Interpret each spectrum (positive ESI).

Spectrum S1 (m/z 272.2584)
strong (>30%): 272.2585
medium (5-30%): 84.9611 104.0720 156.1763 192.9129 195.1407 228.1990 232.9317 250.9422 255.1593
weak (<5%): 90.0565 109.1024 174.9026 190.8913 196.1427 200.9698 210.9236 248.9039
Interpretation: C16H34NO2+; most likely C16H33NO2 as [M+H]+. No structure assigned. RT = 257 s

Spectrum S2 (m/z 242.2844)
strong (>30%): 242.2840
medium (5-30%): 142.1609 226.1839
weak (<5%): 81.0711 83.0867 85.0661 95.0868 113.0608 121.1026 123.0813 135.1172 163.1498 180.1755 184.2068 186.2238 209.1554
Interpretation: The ion is C16H36N+. RT = 257 s

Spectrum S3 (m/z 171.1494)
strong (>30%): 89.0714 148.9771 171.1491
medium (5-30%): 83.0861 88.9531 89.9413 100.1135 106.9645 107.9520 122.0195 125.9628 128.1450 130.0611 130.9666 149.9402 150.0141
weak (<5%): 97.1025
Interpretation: The ion is C9H19N2O+. A better scan would help confirm this. RT = 261 s

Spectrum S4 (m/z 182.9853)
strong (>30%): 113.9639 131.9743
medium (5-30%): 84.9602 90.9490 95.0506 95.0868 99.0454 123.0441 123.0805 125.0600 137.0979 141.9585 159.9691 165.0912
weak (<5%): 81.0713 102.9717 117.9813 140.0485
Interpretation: Likely inorganic or metal-containing ion. Confidence 0.80. RT = 261 s

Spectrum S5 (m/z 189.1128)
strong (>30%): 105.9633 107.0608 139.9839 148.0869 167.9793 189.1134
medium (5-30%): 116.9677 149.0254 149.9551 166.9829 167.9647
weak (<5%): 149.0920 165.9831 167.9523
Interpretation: Best ion formula, uncertain: C9H17O4+. This spectrum alone may not be enough to confirm it. Much of the strong signal is not assigned to this ion. RT = 265 s

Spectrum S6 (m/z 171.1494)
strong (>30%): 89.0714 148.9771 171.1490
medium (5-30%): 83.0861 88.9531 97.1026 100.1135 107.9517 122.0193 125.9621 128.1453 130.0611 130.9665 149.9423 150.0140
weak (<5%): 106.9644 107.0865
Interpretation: The ion is C9H19N2O+. A better scan would help confirm this. RT = 266 s

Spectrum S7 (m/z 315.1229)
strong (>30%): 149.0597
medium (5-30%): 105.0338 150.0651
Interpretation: Likely Diethylene glycol dibenzoate, O=C(OCCOCCOC(=O)c1ccccc1)c1ccccc1 or a close isomer (C18H18O5, [M+H]+). Confidence 0.89. RT = 267 s.
Peak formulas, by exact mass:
  105.0338: C7H5O+
  149.0597: C9H9O2+
Structure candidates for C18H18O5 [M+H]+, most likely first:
  Diethylene glycol dibenzoate, O=C(OCCOCCOC(=O)c1ccccc1)c1ccccc1 (0.42)
  other (0.58)

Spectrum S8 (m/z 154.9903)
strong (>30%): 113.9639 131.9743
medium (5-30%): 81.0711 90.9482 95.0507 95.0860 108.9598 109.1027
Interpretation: Probably not a sample metabolite as such: iron adduct ion, FeC4H7N2O+. Confidence 0.92. RT = 267 s

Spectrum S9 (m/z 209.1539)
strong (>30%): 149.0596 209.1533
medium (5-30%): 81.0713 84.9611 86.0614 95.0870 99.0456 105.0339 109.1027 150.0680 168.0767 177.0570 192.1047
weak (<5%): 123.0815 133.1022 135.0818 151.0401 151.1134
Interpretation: The ion is C13H21O2+. A better scan would help confirm this. RT = 268 s

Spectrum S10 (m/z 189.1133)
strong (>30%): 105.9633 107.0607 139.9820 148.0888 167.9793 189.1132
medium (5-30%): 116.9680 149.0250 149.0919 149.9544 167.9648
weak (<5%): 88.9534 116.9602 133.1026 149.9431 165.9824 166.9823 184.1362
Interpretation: Best ion formula, uncertain: C10H13N4+. This spectrum alone may not be enough to confirm it. Much of the strong signal is not assigned to this ion. RT = 270 s

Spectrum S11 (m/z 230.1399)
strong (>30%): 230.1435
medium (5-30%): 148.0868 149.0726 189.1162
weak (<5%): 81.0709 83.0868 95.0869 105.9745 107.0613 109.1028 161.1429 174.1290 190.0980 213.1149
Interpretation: Mass differences fit NH3 to 213.1149. Small ions: 107.0613 C6H7N2+, 81.0709 C6H9+. RT = 271 s

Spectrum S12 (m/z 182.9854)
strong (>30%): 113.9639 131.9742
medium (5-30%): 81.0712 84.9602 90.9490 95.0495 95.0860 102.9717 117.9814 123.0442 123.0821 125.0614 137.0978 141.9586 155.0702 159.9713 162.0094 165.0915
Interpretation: Probably not a sample metabolite as such: iron adduct ion, FeC5H7N2O2+. Confidence 0.78. RT = 272 s

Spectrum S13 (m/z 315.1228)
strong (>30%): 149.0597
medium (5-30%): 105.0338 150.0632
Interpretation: Likely Diethylene glycol dibenzoate, O=C(OCCOCCOC(=O)c1ccccc1)c1ccccc1 or a close isomer (C18H18O5, [M+H]+). Confidence 0.89. RT = 272 s.
Peak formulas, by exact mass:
  105.0338: C7H5O+
  149.0597: C9H9O2+
Structure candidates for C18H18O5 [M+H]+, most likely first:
  Diethylene glycol dibenzoate, O=C(OCCOCCOC(=O)c1ccccc1)c1ccccc1 (0.42)
  other (0.58)

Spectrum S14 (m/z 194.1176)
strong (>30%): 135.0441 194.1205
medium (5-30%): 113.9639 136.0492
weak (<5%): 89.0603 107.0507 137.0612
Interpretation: Formula candidates: C11H16NO2+ (score 0.48, explains 41%). Mass differences fit C3H9N to 135.0441. Small ions: 89.0603 C4H9O2+. RT = 275 s

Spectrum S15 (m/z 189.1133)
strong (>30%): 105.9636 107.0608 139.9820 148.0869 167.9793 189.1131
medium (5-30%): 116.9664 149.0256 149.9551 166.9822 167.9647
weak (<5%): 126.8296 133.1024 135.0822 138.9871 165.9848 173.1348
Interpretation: The ion is C10H13N4+. Possibly formed in the source. RT = 276 s

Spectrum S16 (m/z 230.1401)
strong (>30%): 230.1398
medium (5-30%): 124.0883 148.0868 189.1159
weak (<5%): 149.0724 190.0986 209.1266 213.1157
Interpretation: The ion is C12H16N5+. A better scan would help confirm this. Confidence 0.98. RT = 277 s.
Peak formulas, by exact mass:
  124.0883: C6H10N3+
  148.0868: C8H10N3+ (loss of C4H6N2)
  230.1398: C12H16N5+ (precursor)

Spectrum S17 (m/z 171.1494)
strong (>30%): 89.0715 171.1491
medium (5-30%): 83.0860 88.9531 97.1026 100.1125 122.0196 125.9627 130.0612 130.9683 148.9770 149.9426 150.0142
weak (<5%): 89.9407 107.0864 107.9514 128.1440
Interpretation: The ion is C9H19N2O+. A better scan would help confirm this. RT = 277 s

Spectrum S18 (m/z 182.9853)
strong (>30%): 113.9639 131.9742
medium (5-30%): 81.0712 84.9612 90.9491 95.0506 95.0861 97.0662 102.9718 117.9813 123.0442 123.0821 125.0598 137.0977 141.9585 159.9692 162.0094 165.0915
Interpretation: Likely inorganic or metal-containing ion. Confidence 0.80. RT = 277 s

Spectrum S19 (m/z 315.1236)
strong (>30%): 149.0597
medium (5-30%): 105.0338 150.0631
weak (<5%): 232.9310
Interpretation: Likely Diethylene glycol dibenzoate, O=C(OCCOCCOC(=O)c1ccccc1)c1ccccc1 or a close isomer (C18H18O5, [M+H]+). Confidence 0.89. RT = 278 s.
Peak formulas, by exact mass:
  105.0338: C7H5O+
  149.0597: C9H9O2+
Structure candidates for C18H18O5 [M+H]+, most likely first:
  Diethylene glycol dibenzoate, O=C(OCCOCCOC(=O)c1ccccc1)c1ccccc1 (0.42)
  other (0.58)

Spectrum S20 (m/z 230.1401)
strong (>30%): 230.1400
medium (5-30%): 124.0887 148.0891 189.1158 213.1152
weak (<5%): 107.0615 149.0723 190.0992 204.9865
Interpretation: Best ion formula, uncertain: C12H16N5+. This spectrum alone may not be enough to confirm it. RT = 282 s

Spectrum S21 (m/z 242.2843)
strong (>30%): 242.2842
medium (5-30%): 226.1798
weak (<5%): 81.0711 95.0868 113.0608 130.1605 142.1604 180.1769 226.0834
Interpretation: The ion is C16H36N+. A better scan would help confirm this. RT = 283 s

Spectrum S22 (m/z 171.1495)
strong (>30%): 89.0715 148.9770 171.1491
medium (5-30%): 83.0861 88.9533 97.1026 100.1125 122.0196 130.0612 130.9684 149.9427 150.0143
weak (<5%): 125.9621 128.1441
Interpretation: C9H19N2O+; most likely C9H18N2O as [M+H]+. No structure assigned. A better scan would help confirm this. Confidence 0.87. RT = 283 s.
Peak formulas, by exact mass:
  83.0861: C6H11+ (loss of C3H8N2O)
  89.0715: C3H9N2O+ (loss of C6H10)
  97.1026: C7H13+ (loss of C2H6N2O)
  100.1125: C6H14N+ (loss of C3H5NO)
  128.1441: C8H18N+ (loss of HNCO)
  171.1491: C9H19N2O+ (precursor)
Structure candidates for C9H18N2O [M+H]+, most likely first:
  1-Cyclohexyl-3-ethylurea, CCNC(=O)NC1CCCCC1 (0.11)
  other (0.89)

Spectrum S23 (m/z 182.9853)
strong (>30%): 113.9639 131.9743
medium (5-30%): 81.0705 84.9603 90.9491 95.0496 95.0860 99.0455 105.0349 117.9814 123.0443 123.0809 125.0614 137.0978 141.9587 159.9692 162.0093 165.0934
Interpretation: Likely inorganic or metal-containing ion. Confidence 0.80. RT = 283 s

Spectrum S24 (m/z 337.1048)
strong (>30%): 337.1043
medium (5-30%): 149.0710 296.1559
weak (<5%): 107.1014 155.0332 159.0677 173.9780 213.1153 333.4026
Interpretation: The ion is C18H18NaO5+. This ion alone may not settle the call. RT = 286 s

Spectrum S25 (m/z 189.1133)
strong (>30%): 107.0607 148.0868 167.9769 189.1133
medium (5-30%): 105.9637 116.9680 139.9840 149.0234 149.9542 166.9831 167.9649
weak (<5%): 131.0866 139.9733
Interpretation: Best ion formula, uncertain: C10H13N4+. This spectrum alone may not be enough to confirm it. Confidence 0.84. RT = 287 s.
Peak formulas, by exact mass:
  107.0607: C6H7N2+ (loss of C4H6N2)
  148.0868: C8H10N3+ (loss of C2H3N)
  189.1133: C10H13N4+ (precursor)

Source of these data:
Instrument: Q Exactive
Study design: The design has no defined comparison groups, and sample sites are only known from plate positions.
Run type: blank
Method: Q Exactive, data-dependent MS/MS
Data set: Wide MS Course Human Habitat Group 1
